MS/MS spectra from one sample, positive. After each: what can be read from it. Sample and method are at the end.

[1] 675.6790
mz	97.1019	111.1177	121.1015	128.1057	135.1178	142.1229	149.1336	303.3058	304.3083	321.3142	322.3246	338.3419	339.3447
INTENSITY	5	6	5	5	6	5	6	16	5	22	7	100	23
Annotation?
Tentatively the lipid FA 22:1 amide (C22H43NO, [2M+H]+). This ion alone may not settle the call. Retention time: 554 s.
Peaks:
- m/z 97.1019 C7H13+
- m/z 121.1015 C9H13+
- m/z 128.1057 C7H14NO+
- m/z 142.1229 C8H16NO+
- m/z 321.3142 C22H41O+
- m/z 338.3419 C22H44NO+

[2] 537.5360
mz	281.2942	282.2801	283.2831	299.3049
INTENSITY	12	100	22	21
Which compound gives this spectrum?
The ion is C34H69N2O2+. A better scan would help confirm this. Retention time: 684 s.

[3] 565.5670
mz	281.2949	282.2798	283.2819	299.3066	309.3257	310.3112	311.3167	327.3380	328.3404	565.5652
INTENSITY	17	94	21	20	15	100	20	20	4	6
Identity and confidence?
Best ion formula, uncertain: C36H73N2O2+. This spectrum alone may not be enough to confirm it. Retention time: 578 s.

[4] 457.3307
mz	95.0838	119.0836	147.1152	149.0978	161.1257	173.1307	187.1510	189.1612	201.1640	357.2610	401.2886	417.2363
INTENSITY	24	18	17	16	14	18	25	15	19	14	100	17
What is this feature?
The ion is C29H45O4+. A better scan would help confirm this. Much of the strong signal is not assigned to this ion. Retention time: 398 s.

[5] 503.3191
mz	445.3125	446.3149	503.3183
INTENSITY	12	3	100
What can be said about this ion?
Best ion formula, uncertain: C24H48NaO9+. Retention time: 399 s.
Peaks:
- m/z 445.3125 C22H46NaO7+ (C2H2O2 lost)
- m/z 503.3183 C24H48NaO9+ (precursor)
Possible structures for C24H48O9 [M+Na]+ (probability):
- CCCCCCCCCCOCCOCCOCCOCCOCCOCCOCC(=O)O (0.43)
- other (0.57)

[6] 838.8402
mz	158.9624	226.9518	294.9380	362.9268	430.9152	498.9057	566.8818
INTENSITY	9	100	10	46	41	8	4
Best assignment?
Reads as salt cluster ion (C12H8O20F6Na11+). Retention time: 729 s.

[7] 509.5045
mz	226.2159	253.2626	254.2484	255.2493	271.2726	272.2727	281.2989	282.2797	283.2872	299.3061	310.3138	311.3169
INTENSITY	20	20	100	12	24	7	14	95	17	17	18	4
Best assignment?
The ion is C32H65N2O2+. A better scan would help confirm this. Retention time: 637 s.

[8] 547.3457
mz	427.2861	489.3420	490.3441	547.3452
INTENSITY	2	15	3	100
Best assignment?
Likely formula C26H52O10 ([M+Na]+, ion C26H52NaO10+). A better scan would help confirm this. Retention time: 399 s.
Peaks:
- m/z 489.3420 C26H49O8+ (H3NaO2 lost)
- m/z 547.3452 C26H52NaO10+ (precursor)
Possible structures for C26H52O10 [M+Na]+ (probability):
- CCCCCCCCCCOCCOCCOCCOCCOCCOCCOCCOCC(=O)O (0.33)
- other (0.67)

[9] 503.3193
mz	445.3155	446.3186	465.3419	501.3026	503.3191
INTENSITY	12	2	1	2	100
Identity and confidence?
Best ion formula, uncertain: C24H48NaO9+. Retention time: 397 s.
Peaks:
- m/z 445.3155 C24H45O7+ (H3NaO2 lost)
- m/z 503.3191 C24H48NaO9+ (precursor)
Possible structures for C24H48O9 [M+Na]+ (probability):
- CCCCCCCCCCOCCOCCOCCOCCOCCOCCOCC(=O)O (0.43)
- other (0.57)

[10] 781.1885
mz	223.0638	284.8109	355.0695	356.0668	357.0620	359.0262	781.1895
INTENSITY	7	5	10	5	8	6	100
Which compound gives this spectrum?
Likely siloxane background ion. A better scan would help confirm this. Retention time: 603 s.

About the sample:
Species: Mus musculus
Acquired on: maXis
Treatment: DREADD stimulation
Time: post-injection day 5
Genotype: TH-Cre
Method: C18 UHPLC maXis positive
Material: fecal pellet
Extract: 50% methanol
Latitude and longitude as deposited: 34.15 N, 118.14 W
Project: Caltech - Metabolomics Mouse Gut Samples
Accession: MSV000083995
